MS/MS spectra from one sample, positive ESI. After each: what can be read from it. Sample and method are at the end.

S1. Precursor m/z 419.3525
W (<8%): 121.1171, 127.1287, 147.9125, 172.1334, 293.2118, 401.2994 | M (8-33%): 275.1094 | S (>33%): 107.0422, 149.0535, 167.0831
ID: Best ion formula, uncertain: C27H47O3+. This scan alone may not settle the call. Some main peaks are unassigned, so the spectrum may be mixed. Observed at 23.3 min.

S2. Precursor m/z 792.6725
W (<8%): 612.6098, 614.6259 [C42H80NO+], 630.6202 | M (8-33%): 252.2694 [C17H34N+], 282.2802 [C18H36NO+] | S (>33%): 264.2694 [C18H34N+]
ID: Probably HexCer 42:2;O2, C48H91NO8, as [M+H-H2O]+. Estimated probability 0.82. Observed at 23.3 min.

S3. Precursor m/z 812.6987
W (<8%): 126.9346, 149.1429, 222.0165, 258.1143, 266.2854 [C18H36N+], 294.0489, 300.7384, 302.3038, 317.7208, 344.0732, 366.3762, 382.1033, 629.6007, 650.6423, 753.5865, 794.6811 | M (8-33%): 184.0737 [C9H12O4+•], 284.2955 [C18H38NO+], 812.7007 [C48H94NO8+ precursor] | S (>33%): 632.6354 [C42H82NO2+]
ID: Tentatively the lipid HexCer 42:1;O2 (C48H93NO8, [M+H]+). Estimated probability 0.61. Observed at 23.7 min.

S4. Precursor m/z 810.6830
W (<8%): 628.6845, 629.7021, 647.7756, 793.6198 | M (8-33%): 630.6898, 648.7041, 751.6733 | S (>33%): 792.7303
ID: Best ion formula, uncertain: C48H92NO8+. Some main peaks are unassigned, so the spectrum may be mixed. Observed at 23.3 min.

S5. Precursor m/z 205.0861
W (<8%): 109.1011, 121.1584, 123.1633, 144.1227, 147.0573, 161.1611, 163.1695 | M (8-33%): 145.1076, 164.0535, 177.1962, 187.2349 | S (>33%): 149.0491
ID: Ion formula C12H13O3+; adduct and structure open. This scan alone may not settle the call. Some main peaks are unassigned, so the spectrum may be mixed. Observed at 23.5 min.

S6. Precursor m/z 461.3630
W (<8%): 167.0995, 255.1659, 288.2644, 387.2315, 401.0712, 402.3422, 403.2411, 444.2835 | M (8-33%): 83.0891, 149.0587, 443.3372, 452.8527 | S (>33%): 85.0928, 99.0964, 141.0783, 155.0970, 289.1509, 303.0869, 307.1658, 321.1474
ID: Ion formula C29H49O4+; adduct and structure open. This scan alone may not settle the call. Some main peaks are unassigned, so the spectrum may be mixed. Observed at 24.0 min.

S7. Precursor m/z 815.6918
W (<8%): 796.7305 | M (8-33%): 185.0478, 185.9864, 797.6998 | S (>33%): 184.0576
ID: Best ion formula, uncertain: C47H94N2O6P+. What was isolated is the M+2 isotope of that ion. Observed at 23.0 min.

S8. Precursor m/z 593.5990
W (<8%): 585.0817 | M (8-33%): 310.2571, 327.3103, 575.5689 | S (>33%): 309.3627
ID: Best ion formula, uncertain: C38H77N2O2+. This scan alone may not settle the call. Some main peaks are unassigned, so the spectrum may be mixed. Observed at 23.8 min.

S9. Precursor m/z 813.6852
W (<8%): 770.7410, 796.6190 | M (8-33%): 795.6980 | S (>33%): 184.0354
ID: Best ion formula, uncertain: C47H94N2O6P+. Observed at 23.3 min.

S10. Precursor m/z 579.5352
W (<8%): 96.0890, 110.1047, 111.1170 [C8H15+], 124.1204, 125.1328 [C9H17+], 151.1486 [C11H19+], 165.1643 [C12H21+], 179.1801, 221.2272 [C16H29+], 240.2415, 249.2583 [C18H33+], 267.2690 [C18H35O+], 268.2723 | M (8-33%): 97.1012 [C7H13+], 109.1014 [C8H13+], 123.1172 [C9H15+], 137.1330 [C10H17+], 239.2377 [C16H31O+] | S (>33%): 95.0856 [C7H11+], 579.5369 [C37H71O4+ precursor]
ID: Best ion formula, uncertain: C37H71O4+. Observed at 24.0 min.

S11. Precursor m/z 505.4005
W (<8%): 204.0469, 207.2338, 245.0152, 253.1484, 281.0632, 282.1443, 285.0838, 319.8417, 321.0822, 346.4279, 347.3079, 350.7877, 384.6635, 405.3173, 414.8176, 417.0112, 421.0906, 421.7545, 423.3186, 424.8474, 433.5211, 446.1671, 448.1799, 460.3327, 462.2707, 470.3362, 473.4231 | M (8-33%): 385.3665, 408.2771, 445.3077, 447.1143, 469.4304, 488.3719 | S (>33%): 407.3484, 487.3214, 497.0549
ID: Best ion formula, uncertain: C30H53N2O4+. Observed at 23.5 min.

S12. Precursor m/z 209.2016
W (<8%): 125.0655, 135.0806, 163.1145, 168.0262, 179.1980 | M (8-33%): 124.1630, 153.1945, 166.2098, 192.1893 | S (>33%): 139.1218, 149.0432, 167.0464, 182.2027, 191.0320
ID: Ion formula C13H25N2+; adduct and structure open. This scan alone may not settle the call. Some main peaks are unassigned, so the spectrum may be mixed. Observed at 23.6 min.

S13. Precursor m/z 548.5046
W (<8%): 121.0652, 205.1234 [C13H17O2+], 219.1765, 419.3510 | M (8-33%): 163.1122 [C11H15O+], 167.0712 [C9H11O3+] | S (>33%): 107.0492 [C7H7O+], 149.0601 [C9H9O2+]
ID: [M+NH4]+ of C35H62O3; probably Irganox 1076, CCCCCCCCCCCCCCCCCCOC(=O)CCc1cc(C(C)(C)C)c(O)c(C(C)(C)C)c1 or a near isomer. Estimated probability 0.81. Observed at 23.2 min.
Chance of each structure for C35H62O3 [M+NH4]+: Irganox 1076, CCCCCCCCCCCCCCCCCCOC(=O)CCc1cc(C(C)(C)C)c(O)c(C(C)(C)C)c1: 81%; not listed: 19%

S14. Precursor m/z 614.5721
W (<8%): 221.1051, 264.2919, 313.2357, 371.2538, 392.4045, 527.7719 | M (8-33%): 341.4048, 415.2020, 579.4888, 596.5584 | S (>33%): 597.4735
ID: Best ion formula, uncertain: C37H76NO5+. Observed at 24.1 min.

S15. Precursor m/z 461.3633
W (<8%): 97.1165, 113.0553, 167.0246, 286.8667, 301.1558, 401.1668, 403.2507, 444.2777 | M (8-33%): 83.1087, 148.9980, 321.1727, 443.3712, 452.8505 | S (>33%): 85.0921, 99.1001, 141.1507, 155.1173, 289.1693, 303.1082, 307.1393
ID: Ion formula C29H49O4+; adduct and structure open. This scan alone may not settle the call. Some main peaks are unassigned, so the spectrum may be mixed. Observed at 23.6 min.

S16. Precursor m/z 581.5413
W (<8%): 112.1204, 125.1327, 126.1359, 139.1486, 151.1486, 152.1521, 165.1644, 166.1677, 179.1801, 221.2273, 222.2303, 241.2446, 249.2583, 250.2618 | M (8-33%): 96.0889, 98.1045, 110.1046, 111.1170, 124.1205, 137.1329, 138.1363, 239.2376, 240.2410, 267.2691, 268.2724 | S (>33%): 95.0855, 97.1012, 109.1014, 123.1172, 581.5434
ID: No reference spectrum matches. Tentative formulas, best first: C39H69N2O+ (score 0.12, explains 65%). Small ions: 165.1644 C12H21+, 151.1486 C11H19+, 137.1329 C10H17+, 125.1327 C9H17+, 123.1172 C9H15+, 111.1170 C8H15+, 109.1014 C8H13+, 97.1012 C7H13+, 95.0855 C7H11+. Observed at 24.1 min.

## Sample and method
Acquired on: LTQ Velos ETD
Run type: pooled QC
Method: lipidomics LC-MS/MS positive mode
Dataset: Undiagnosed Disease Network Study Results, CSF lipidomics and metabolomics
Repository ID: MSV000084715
